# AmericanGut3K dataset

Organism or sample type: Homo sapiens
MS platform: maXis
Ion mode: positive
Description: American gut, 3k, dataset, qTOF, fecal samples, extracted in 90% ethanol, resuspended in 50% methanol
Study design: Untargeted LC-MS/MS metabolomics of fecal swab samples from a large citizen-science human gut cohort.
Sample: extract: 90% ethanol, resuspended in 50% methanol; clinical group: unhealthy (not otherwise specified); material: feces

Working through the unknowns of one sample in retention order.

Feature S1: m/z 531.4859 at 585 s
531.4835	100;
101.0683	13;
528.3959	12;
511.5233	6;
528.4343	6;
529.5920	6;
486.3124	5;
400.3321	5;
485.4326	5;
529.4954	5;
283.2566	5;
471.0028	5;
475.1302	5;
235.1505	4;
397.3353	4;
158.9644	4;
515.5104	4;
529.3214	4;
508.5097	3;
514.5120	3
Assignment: Ion formula probably C32H64N2NaO2+. Another ion of the same compound would help confirm this.

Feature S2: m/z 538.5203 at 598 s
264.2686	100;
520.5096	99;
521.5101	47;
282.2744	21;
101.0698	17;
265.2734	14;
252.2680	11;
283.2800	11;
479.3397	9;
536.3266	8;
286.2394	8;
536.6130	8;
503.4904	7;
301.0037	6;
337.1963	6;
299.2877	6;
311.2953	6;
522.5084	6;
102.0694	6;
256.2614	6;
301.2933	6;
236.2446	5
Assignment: C34H68NO3+; most likely C34H67NO3 as [M+H]+. No structure assigned. A better scan would help confirm this.
Annotated peaks: 520.5096 = C34H66NO2+ (loss of H2O); 311.2953 = C20H39O2+; 264.2686 = C18H34N+; 256.2614 = C16H34NO+; 252.2680 = C17H34N+

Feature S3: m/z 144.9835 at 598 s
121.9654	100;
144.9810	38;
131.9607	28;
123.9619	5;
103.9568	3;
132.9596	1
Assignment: Ion formula probably C5H2N2NaS+. The call may need more than this one scan. Much of the strong signal is not assigned to this ion.

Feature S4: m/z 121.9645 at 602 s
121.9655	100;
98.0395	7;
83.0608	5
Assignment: Likely inorganic or metal-containing ion. A better scan would help confirm this.

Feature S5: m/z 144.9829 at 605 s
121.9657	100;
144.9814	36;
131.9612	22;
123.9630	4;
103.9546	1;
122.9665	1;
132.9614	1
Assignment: Likely inorganic or metal-containing ion.

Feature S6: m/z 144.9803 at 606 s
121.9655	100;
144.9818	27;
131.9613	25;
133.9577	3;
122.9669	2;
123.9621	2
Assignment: Likely inorganic or metal-containing ion.

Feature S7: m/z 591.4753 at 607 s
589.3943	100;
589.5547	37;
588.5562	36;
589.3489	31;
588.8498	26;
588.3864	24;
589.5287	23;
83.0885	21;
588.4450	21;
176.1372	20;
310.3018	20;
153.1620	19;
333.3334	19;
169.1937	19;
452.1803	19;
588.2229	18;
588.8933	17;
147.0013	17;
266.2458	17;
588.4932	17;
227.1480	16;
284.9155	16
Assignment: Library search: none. No confident formula. By mass alone: 169.1937 C12H25+.

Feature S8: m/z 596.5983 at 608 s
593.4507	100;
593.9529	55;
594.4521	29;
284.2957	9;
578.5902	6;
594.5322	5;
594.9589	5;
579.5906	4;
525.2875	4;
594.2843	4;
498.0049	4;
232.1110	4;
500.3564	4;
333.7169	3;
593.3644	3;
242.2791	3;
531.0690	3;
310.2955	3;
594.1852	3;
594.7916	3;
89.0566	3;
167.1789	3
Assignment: Ion formula probably C38H78NO3+. Much of the strong signal is not assigned to this ion.

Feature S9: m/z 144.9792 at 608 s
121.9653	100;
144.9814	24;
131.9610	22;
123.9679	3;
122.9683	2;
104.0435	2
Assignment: Likely inorganic or metal-containing ion. A better scan would help confirm this.

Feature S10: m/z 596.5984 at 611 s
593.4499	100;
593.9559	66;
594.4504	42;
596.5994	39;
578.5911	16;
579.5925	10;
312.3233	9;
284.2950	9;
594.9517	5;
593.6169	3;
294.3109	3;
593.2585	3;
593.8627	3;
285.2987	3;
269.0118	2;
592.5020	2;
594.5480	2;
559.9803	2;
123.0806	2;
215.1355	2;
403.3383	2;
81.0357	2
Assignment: Ion formula probably C38H78NO3+. Much of the strong signal is not assigned to this ion.

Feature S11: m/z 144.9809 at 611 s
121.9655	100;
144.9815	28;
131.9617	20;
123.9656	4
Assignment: Likely inorganic or metal-containing ion.

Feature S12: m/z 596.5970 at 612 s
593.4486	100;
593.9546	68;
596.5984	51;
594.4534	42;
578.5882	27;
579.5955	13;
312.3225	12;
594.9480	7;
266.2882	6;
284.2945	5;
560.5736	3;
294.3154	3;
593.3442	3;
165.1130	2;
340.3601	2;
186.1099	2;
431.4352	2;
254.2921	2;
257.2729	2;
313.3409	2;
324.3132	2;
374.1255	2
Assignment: Ion formula probably C38H78NO3+. Much of the strong signal is not assigned to this ion.

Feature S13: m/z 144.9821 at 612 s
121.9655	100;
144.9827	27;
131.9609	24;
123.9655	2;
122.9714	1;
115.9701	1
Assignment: Likely inorganic or metal-containing ion.

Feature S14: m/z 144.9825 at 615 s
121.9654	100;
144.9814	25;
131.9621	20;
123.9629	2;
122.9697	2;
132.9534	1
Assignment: Likely inorganic or metal-containing ion.

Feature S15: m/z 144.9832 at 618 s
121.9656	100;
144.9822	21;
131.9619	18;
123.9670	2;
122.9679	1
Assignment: Ion formula probably C5H2N2NaS+. The call may need more than this one scan. Much of the strong signal is not assigned to this ion.

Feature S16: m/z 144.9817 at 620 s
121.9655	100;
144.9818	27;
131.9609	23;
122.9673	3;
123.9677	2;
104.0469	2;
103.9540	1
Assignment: Likely inorganic or metal-containing ion.

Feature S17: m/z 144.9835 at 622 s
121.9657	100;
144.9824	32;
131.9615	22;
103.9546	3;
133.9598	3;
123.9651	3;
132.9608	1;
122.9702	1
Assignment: Likely inorganic or metal-containing ion.

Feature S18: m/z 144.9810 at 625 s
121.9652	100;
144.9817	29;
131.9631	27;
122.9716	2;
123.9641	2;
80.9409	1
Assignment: Likely inorganic or metal-containing ion.

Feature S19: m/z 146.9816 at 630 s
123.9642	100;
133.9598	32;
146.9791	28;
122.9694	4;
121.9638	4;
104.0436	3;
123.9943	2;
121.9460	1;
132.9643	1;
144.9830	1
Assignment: Likely inorganic or metal-containing ion.
